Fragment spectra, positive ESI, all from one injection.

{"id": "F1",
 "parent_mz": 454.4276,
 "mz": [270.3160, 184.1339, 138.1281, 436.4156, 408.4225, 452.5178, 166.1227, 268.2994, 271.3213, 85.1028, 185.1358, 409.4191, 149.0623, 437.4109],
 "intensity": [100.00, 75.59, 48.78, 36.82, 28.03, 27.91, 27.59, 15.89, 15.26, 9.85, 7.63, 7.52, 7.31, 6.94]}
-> [M+H]+ of C28H55NO3; a weak lead is 10-(octadecylamino)-10-oxodecanoic acid, CCCCCCCCCCCCCCCCCCNC(=O)CCCCCCCCC(=O)O or something close to it. Likely class: Fatty Acyls. Retention time: 9.2 min.
Chance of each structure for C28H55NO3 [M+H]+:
10-(octadecylamino)-10-oxodecanoic acid, CCCCCCCCCCCCCCCCCCNC(=O)CCCCCCCCC(=O)O, p=67%
none of these, p=33%
Fragment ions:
436.4156 C28H54NO2+ loss of H2O
408.4225 C27H54NO+ loss of CH2O2
270.3160 C18H40N+
268.2994 C18H38N+
184.1339 C10H18NO2+
166.1227 C10H16NO+
138.1281 C9H16N+
85.1028 C6H13+

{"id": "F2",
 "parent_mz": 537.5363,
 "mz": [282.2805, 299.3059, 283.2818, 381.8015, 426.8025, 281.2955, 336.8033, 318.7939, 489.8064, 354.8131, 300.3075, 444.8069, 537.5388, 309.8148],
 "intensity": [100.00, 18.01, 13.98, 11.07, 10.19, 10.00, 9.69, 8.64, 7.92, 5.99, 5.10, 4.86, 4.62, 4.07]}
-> [M+H]+ of C34H68N2O2; a weak lead is N-[2-(hexadecanoylamino)ethyl]hexadecanamide, CCCCCCCCCCCCCCCC(=O)NCCNC(=O)CCCCCCCCCCCCCCC or something close to it. Likely class: Fatty Acyls. Retention time: 11.3 min.
Chance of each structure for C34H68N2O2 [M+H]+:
N-[2-(hexadecanoylamino)ethyl]hexadecanamide, CCCCCCCCCCCCCCCC(=O)NCCNC(=O)CCCCCCCCCCCCCCC, p=66%
none of these, p=34%
Fragment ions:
537.5388 C34H69N2O2+ (precursor)
299.3059 C18H39N2O+
282.2805 C18H36NO+
281.2955 C18H37N2+

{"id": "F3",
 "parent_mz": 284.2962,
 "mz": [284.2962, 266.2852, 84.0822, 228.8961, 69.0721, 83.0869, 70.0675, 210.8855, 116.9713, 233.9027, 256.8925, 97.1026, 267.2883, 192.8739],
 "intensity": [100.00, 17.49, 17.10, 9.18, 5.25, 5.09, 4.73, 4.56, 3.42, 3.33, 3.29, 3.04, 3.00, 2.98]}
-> Likely formula C18H37NO ([M+H]+, ion C18H38NO+). Retention time: 9.4 min.

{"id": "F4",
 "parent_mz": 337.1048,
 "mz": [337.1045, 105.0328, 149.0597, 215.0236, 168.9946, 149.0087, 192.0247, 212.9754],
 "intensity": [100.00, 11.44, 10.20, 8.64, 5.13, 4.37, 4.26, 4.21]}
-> [M+Na]+ of C18H18O5; a weak lead is Diethylene glycol dibenzoate, O=C(OCCOCCOC(=O)c1ccccc1)c1ccccc1 or something close to it. Retention time: 12.5 min.

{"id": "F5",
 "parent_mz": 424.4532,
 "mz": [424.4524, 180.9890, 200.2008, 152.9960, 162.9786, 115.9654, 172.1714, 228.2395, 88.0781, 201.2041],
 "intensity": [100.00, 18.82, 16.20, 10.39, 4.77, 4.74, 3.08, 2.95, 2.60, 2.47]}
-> Composition C28H58NO+; not identified further. This scan alone may not settle the call. Retention time: 10.9 min.

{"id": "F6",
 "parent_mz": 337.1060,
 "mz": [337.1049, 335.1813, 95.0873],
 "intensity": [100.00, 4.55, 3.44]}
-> Best ion formula, uncertain: C18H18NaO5+. This scan alone may not settle the call. Retention time: 9.6 min.

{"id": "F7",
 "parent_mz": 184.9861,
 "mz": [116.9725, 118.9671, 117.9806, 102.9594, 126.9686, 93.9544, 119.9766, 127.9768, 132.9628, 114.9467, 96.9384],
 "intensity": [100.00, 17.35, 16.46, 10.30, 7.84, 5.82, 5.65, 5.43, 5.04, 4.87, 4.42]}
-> Likely inorganic or metal-containing ion. Retention time: 10.0 min.

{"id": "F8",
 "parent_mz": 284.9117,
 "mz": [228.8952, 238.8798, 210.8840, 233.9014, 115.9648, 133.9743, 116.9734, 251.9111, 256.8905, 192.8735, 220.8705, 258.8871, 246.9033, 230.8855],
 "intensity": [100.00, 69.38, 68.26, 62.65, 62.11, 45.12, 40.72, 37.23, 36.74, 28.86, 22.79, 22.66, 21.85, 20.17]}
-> Likely inorganic or metal-containing ion. Retention time: 11.6 min.

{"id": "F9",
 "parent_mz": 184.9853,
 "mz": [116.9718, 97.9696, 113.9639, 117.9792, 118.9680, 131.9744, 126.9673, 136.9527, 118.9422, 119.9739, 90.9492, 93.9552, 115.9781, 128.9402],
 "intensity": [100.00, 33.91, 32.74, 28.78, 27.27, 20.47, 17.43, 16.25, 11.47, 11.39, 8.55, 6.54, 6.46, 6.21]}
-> Likely inorganic or metal-containing ion. This scan alone may not settle the call. Retention time: 12.3 min.

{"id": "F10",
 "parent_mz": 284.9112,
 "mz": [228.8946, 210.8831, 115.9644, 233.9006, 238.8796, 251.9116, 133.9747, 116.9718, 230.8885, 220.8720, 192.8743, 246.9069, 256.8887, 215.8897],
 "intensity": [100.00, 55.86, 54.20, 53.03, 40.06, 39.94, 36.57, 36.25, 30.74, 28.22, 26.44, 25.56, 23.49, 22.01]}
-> Likely inorganic or metal-containing ion. Retention time: 10.6 min.

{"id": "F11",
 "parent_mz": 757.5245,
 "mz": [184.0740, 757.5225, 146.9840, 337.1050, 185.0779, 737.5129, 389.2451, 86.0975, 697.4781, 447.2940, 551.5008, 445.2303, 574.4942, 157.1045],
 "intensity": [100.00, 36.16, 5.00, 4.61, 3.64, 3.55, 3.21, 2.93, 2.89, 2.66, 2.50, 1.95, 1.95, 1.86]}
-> Best ion formula, uncertain: C42H75N2NaO6P+. Another ion of the same compound would help confirm this. Retention time: 9.5 min.

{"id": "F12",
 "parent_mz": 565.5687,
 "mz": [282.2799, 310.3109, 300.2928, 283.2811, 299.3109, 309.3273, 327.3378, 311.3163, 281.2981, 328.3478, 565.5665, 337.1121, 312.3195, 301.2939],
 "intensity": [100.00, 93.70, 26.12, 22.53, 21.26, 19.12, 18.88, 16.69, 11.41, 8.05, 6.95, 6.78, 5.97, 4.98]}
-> [M+H]+ of C36H72N2O2; probably N-[2-(hexadecanoylamino)ethyl]octadecanamide, CCCCCCCCCCCCCCCCCC(=O)NCCNC(=O)CCCCCCCCCCCCCCC or a near isomer. Likely class: Fatty Acyls. Retention time: 9.2 min.
Chance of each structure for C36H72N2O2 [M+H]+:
N-[2-(hexadecanoylamino)ethyl]octadecanamide, CCCCCCCCCCCCCCCCCC(=O)NCCNC(=O)CCCCCCCCCCCCCCC, p=73%
none of these, p=27%
Fragment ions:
565.5665 C36H73N2O2+ (precursor)
327.3378 C20H43N2O+
310.3109 C20H40NO+
309.3273 C20H41N2+
300.2928 C18H38NO2+
282.2799 C18H36NO+
281.2981 C18H37N2+

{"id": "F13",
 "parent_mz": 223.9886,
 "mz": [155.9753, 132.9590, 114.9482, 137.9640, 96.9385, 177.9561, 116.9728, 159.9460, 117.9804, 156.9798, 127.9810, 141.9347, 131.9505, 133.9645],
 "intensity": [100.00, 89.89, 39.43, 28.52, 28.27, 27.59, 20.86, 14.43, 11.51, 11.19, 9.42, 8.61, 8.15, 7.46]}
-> Likely inorganic or metal-containing ion. Retention time: 12.1 min.

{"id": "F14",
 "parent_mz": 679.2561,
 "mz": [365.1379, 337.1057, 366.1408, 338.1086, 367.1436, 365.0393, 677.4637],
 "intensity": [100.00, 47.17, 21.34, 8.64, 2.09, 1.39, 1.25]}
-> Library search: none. Ranked ion formulas (unconfirmed): C33H43O15+ 0.18. Retention time: 9.2 min.

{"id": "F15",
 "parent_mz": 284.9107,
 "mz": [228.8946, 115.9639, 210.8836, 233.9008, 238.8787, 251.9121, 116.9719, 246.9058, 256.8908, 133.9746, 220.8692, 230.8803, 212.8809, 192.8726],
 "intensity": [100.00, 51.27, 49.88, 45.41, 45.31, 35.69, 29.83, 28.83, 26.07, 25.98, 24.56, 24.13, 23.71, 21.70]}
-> Likely inorganic or metal-containing ion. Retention time: 11.1 min.

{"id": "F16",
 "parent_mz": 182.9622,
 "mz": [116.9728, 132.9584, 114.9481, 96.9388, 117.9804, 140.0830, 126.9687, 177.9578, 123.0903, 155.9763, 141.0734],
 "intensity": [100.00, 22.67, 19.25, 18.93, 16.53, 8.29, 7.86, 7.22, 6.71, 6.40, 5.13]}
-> Likely inorganic or metal-containing ion. Retention time: 12.1 min.

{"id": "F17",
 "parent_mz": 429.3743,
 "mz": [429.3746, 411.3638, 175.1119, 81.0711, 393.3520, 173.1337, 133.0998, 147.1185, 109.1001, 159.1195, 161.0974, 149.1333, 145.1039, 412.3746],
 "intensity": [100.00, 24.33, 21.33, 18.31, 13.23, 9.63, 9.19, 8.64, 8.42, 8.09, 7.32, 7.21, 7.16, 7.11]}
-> Likely formula C29H48O2 ([M+H]+, ion C29H49O2+). Likely class: Steroids and steroid derivatives. This scan alone may not settle the call. Retention time: 9.4 min.
Chance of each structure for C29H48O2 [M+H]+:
CCC(CCC(C)C1CCC2C3C(=O)C=C4CC(O)CCC4(C)C3CCC12C)C(C)C, p=27%
CCC(CCC(C)C1CCC2C3C(C=O)=C4CC(O)CCC4(C)C3CCC12C)C(C)C, p=8%
Stigmastane-3,6-dione, CCC(CCC(C)C1CCC2C3CC(=O)C4CC(=O)CCC4(C)C3CCC12C)C(C)C, p=4%
CCC(CCC(C)C1CCC2C3C(=O)C(=O)C4CCCCC4(C)C3CCC12C)C(C)C, p=3%
none of these, p=58%
Fragment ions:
429.3746 C29H49O2+ (precursor)
411.3638 C29H47O+ loss of H2O
393.3520 C29H45+ loss of 2 H2O
175.1119 C12H15O+
173.1337 C13H17+
161.0974 C11H13O+
149.1333 C11H17+
147.1185 C11H15+
109.1001 C8H13+
81.0711 C6H9+

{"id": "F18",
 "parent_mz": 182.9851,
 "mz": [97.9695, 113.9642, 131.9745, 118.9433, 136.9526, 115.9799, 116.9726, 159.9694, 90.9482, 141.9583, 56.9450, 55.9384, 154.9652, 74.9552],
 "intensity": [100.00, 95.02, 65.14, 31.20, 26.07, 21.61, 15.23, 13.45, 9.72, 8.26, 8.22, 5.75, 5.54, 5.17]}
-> Likely inorganic or metal-containing ion. Retention time: 12.4 min.

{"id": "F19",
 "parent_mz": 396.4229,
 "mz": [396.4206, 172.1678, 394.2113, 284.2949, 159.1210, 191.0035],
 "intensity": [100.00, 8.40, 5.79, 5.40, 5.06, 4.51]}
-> Composition C26H54NO+; not identified further. This scan alone may not settle the call. Retention time: 10.3 min.

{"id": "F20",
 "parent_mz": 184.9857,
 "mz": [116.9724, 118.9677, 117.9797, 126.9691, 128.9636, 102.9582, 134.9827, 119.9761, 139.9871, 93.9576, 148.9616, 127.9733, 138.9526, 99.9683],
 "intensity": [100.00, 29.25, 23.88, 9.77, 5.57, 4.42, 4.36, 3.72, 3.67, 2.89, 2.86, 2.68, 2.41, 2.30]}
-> Likely inorganic or metal-containing ion. Retention time: 10.6 min.

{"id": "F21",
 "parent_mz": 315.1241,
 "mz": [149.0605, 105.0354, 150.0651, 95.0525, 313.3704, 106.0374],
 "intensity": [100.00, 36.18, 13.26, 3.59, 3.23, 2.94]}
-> [M+H]+ of C18H18O5; probably Diethylene glycol dibenzoate, O=C(OCCOCCOC(=O)c1ccccc1)c1ccccc1 or a near isomer. Retention time: 9.4 min.
Chance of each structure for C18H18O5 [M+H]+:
Diethylene glycol dibenzoate, O=C(OCCOCCOC(=O)c1ccccc1)c1ccccc1, p=45%
none of these, p=55%
Fragment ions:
149.0605 C9H9O2+
105.0354 C7H5O+

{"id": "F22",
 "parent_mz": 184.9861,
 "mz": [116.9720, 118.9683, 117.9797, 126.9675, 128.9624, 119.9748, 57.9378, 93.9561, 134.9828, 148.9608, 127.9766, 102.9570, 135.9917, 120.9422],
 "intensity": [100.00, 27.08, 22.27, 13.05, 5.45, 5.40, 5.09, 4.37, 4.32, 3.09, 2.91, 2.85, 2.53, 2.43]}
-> Likely inorganic or metal-containing ion. Retention time: 11.2 min.

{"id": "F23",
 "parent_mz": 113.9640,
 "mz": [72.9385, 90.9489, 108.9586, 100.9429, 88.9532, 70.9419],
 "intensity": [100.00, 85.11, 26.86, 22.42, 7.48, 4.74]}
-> Likely inorganic or metal-containing ion. Retention time: 12.4 min.

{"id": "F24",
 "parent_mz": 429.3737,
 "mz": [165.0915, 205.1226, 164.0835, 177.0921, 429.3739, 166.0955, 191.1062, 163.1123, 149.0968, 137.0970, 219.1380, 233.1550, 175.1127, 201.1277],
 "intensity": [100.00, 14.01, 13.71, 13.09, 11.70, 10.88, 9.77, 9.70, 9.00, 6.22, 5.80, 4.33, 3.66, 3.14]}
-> Likely formula C29H48O2 ([M+H]+, ion C29H49O2+). Likely class: Prenol lipids. Retention time: 10.6 min.
Chance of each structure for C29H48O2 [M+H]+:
C=C(C)CCCC(C)CCCC(C)CCCC1(C)CCc2c(C)c(O)c(C)c(C)c2O1, p=30%
C=C(C)C(CCC(C)CCCC(C)C)CCC1(C)CCc2c(C)c(O)c(C)c(C)c2O1, p=3%
none of these, p=67%
Fragment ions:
429.3739 C29H49O2+ (precursor)
233.1550 C15H21O2+
219.1380 C14H19O2+
205.1226 C13H17O2+
191.1062 C12H15O2+
177.0921 C11H13O2+
165.0915 C10H13O2+
163.1123 C11H15O+
149.0968 C10H13O+
137.0970 C9H13O+

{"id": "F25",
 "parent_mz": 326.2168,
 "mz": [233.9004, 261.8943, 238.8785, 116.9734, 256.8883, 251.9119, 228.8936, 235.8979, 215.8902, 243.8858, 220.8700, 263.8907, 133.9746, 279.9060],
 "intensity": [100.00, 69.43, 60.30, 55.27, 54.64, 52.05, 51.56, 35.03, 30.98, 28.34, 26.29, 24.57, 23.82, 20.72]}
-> Best ion formula, uncertain: C14H32NO7+. The call may need more than this one scan. Some main peaks are unassigned, so the spectrum may be mixed. Retention time: 10.9 min.

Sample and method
Sample origin: Homo sapiens
Instrument: maXis
Study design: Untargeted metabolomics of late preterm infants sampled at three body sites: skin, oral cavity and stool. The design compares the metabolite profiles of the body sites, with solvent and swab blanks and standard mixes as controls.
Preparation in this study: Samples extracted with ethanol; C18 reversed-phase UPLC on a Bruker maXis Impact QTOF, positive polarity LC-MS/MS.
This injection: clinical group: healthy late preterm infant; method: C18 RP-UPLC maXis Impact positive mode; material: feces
